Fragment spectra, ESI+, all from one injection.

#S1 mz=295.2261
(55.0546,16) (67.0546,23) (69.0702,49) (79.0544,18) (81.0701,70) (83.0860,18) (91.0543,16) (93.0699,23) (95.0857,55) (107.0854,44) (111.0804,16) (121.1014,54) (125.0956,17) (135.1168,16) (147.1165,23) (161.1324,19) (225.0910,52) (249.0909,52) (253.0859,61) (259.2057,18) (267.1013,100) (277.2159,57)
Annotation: Composition C18H31O3+; not identified further. Retention time: 3.5 min.
Peaks:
- 55.0546 C4H7+
- 67.0546 C5H7+
- 69.0702 C5H9+
- 79.0544 C6H7+
- 81.0701 C6H9+
- 83.0860 C6H11+
- 91.0543 C7H7+
- 93.0699 C7H9+
- 95.0857 C7H11+
- 107.0854 C8H11+
- 111.0804 C7H11O+
- 121.1014 C9H13+
- 125.0956 C8H13O+
- 135.1168 C10H15+
- 147.1165 C11H15+
- 161.1324 C12H17+
- 259.2057 C18H27O+ (loss of 2 H2O)
- 277.2159 C18H29O2+ (loss of H2O)

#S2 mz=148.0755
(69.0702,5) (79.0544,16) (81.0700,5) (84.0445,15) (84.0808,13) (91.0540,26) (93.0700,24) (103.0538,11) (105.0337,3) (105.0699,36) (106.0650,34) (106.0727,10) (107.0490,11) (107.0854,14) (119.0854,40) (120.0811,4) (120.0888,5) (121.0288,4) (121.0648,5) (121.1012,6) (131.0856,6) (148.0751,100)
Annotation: Composition C9H10NO+; not identified further. Retention time: 3.5 min.
Peaks:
- 79.0544 C6H7+ (loss of C3H3NO)
- 81.0700 C6H9+ (loss of C3HNO)
- 84.0445 C4H6NO+ (loss of C5H4)
- 91.0540 C7H7+ (loss of C2H3NO)
- 93.0700 C7H9+ (loss of C2HNO)
- 103.0538 C8H7+ (loss of CH3NO)
- 105.0337 C7H5O+ (loss of C2H5N)
- 105.0699 C8H9+ (loss of HNCO)
- 106.0650 C7H8N+ (loss of C2H2O)
- 107.0490 C7H7O+ (loss of C2H3N)
- 120.0811 C8H10N+ (loss of CO)
- 121.0648 C8H9O+ (loss of HCN)
- 148.0751 C9H10NO+ precursor

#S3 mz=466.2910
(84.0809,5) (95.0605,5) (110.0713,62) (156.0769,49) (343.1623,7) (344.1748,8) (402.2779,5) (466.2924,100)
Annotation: Tentative composition C24H40N3O6+. Class: Carboxylic acids and derivatives. Retention time: 3.5 min.
Peaks:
- 84.0809 C5H10N+
- 95.0605 C5H7N2+
- 110.0713 C5H8N3+
- 156.0769 C6H10N3O2+
- 466.2924 C24H40N3O6+ precursor

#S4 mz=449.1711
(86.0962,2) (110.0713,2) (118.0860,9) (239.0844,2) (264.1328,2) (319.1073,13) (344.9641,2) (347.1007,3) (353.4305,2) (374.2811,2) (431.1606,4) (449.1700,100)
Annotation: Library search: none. Formula: undetermined. Precursor loses H2O to 431.1606. Low-mass fragments fit 118.0860 C5H12NO2+, 110.0713 C5H8N3+, 86.0962 C5H12N+. Commonly read as 110.0713 (histidine immonium), 86.0962 (leucine or isoleucine immonium), though other structures fit. Retention time: 3.6 min.

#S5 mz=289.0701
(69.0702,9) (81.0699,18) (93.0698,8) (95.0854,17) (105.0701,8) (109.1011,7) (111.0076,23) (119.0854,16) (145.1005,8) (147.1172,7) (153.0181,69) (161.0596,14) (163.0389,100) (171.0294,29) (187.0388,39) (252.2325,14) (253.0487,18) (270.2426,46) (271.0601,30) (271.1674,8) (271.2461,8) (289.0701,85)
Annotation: Tentatively 2',3,4,4',6'-pentahydroxychalcone, O=C(C=Cc1ccc(O)c(O)c1)c1c(O)cc(O)cc1O or a related isomer (C15H12O6, [M+H]+). Retention time: 3.6 min.
Chance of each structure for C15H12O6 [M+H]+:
- 2',3,4,4',6'-pentahydroxychalcone, O=C(C=Cc1ccc(O)c(O)c1)c1c(O)cc(O)cc1O: 0.17
- Eriodictyol, O=C1CC(c2ccc(O)c(O)c2)Oc2cc(O)cc(O)c21: 0.07
- O=C(C=Cc1ccc(O)cc1O)c1c(O)cc(O)cc1O: 0.03
- something else: 0.73
Peaks:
- 93.0698 C7H9+
- 105.0701 C8H9+
- 111.0076 C5H3O3+
- 153.0181 C7H5O4+
- 161.0596 C10H9O2+
- 163.0389 C9H7O3+
- 171.0294 C7H7O5+
- 187.0388 C11H7O3+
- 253.0487 C15H9O4+ (loss of 2 H2O)
- 271.0601 C15H11O5+ (loss of H2O)
- 289.0701 C15H13O6+ precursor

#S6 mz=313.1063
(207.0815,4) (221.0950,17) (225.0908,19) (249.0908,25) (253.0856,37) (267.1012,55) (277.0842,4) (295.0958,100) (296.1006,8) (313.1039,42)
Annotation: Ion C18H17O5+, likely [M+H]+ of C18H16O5; structure open. Retention time: 3.4 min.
Peaks:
- 225.0908 C15H13O2+ (loss of C3H4O3)
- 249.0908 C17H13O2+ (loss of CH2O2 + H2O)
- 253.0856 C16H13O3+ (loss of C2H4O2)
- 267.1012 C17H15O3+ (loss of CH2O2)
- 295.0958 C18H15O4+ (loss of H2O)
- 313.1039 C18H17O5+ precursor

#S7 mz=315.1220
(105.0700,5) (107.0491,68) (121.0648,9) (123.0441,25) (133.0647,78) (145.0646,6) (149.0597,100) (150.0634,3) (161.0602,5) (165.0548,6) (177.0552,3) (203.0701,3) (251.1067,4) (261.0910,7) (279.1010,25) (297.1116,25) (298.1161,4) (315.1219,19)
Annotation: Tentatively 6-Hydroxyenterolactone, O=C1OCC(Cc2cccc(O)c2)C1Cc1cc(O)ccc1O or a related isomer (C18H18O5, [M+H]+). Class: Furanoid lignans. Retention time: 3.6 min.
Chance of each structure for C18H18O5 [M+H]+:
- 5-Hydroxyenterolactone, O=C1OCC(Cc2cccc(O)c2)C1Cc1cc(O)cc(O)c1: 0.26
- 4'-Hydroxyenterolactone, O=C1OCC(Cc2ccc(O)c(O)c2)C1Cc1cccc(O)c1: 0.10
- 4-Hydroxyenterolactone, O=C1OCC(Cc2cccc(O)c2)C1Cc1ccc(O)c(O)c1: 0.08
- 6'-Hydroxyenterolactone, O=C1OCC(Cc2cc(O)ccc2O)C1Cc1cccc(O)c1: 0.04
- 6-Hydroxyenterolactone, O=C1OCC(Cc2cccc(O)c2)C1Cc1cc(O)ccc1O: 0.04
- something else: 0.48
Peaks:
- 105.0700 C8H9+
- 107.0491 C7H7O+
- 121.0648 C8H9O+
- 123.0441 C7H7O2+
- 133.0647 C9H9O+
- 145.0646 C10H9O+
- 149.0597 C9H9O2+
- 161.0602 C10H9O2+
- 165.0548 C9H9O3+
- 251.1067 C17H15O2+ (loss of CH2O2 + H2O)
- 261.0910 C18H13O2+ (loss of 3 H2O)
- 279.1010 C18H15O3+ (loss of 2 H2O)
- 297.1116 C18H17O4+ (loss of H2O)
- 315.1219 C18H19O5+ precursor

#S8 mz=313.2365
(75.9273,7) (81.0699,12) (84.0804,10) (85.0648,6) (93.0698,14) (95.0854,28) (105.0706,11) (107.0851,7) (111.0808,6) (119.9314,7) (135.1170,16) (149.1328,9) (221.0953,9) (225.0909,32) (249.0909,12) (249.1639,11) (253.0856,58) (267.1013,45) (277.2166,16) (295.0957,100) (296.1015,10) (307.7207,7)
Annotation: Tentative composition C18H33O4+. This ion alone may not settle the call. Some main peaks are unassigned, so the spectrum may be mixed. Retention time: 3.5 min.

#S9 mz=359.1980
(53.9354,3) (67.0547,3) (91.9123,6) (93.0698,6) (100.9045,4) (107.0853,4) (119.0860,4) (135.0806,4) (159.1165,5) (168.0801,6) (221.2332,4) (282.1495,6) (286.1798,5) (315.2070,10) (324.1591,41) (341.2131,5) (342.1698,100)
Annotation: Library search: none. Formula: undetermined. Low-mass fragments fit 159.1165 C12H15+, 93.0698 C7H9+. Retention time: 3.5 min.

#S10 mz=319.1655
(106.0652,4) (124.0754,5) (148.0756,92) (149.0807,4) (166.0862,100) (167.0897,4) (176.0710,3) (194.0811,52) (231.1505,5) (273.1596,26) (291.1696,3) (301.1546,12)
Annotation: Ion C17H23N2O4+, likely [M+H]+ of C17H22N2O4; structure open. Retention time: 3.5 min.
Peaks:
- 124.0754 C7H10NO+
- 148.0756 C9H10NO+
- 166.0862 C9H12NO2+
- 194.0811 C10H12NO3+
- 273.1596 C16H21N2O2+ (loss of CH2O2)
- 301.1546 C17H21N2O3+ (loss of H2O)

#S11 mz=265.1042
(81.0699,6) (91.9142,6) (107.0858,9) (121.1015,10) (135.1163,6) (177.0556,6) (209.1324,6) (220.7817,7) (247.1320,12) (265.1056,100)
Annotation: Tentative composition C12H18NaO5+. This scan alone may not settle the call. Retention time: 3.5 min.
Peaks:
- 81.0699 C6H9+
- 107.0858 C8H11+
- 121.1015 C9H13+
- 135.1163 C10H15+
- 177.0556 C10H9O3+ (loss of C2H9NaO2)
- 265.1056 C12H18NaO5+ precursor

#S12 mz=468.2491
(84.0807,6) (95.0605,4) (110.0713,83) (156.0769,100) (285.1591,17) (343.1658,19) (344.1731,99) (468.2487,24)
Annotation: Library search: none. Candidate ion formulas, none certain: C26H34N3O5+ (100% of fragment height). Top candidate: [M+H]+ of C26H33N3O5. Under C26H34N3O5+: fragments: 343.1658 C19H23N2O4+, 285.1591 C17H21N2O2+, 156.0769 C6H10N3O2+, 110.0713 C5H8N3+, 95.0605 C5H7N2+, 84.0807 C5H10N+. Retention time: 3.5 min.

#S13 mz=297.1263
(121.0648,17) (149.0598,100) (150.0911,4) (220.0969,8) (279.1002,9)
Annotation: Tentative composition C14H21N2O3S+. Retention time: 3.6 min.
Peaks:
- 121.0648 C8H9O+
- 149.0598 C9H9O2+
- 220.0969 C12H14NO3+ (loss of C2H7NS)

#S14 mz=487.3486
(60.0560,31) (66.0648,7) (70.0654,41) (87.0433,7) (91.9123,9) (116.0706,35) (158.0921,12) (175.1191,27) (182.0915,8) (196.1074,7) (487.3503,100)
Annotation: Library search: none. Candidate ion formulas, none certain: C24H47N4O6+ (79% of fragment height). Low-mass fragments fit 158.0921 C6H12N3O2+, 116.0706 C5H10NO2+, 70.0654 C4H8N+. Commonly read as 70.0654 (proline immonium), though other structures fit. Retention time: 3.5 min.

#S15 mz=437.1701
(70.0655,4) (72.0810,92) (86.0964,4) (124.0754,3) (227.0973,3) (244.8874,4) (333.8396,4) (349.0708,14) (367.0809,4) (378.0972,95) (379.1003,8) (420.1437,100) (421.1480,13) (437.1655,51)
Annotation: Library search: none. Candidate ion formulas, none certain: C24H25N2O6+ (74% of fragment height); C16H29N4O8S+ (77% of fragment height). Under C24H25N2O6+: main product ions: 420.1437 C24H22NO6+, 378.0972 C21H16NO6+, 349.0708 C20H13O6+, 86.0964 C5H12N+, 72.0810 C4H10N+, 70.0655 C4H8N+. Precursor loses NH3 to 420.1437, C3H9N to 378.0972. Retention time: 3.4 min.

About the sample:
Source: Mus musculus
Acquired on: Q Exactive
Strain: C57BL/6N
Treatment: heat-killed Mycobacterium vaccae immunization (vs vehicle)
Time: day 48
Material: feces
Method: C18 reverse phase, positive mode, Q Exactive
Setting: normal light:dark cycle
Latitude and longitude as deposited: 40.10 N, 107.25 W
Social defeat: SHC
Data set: ONR Primary - Stool
MassIVE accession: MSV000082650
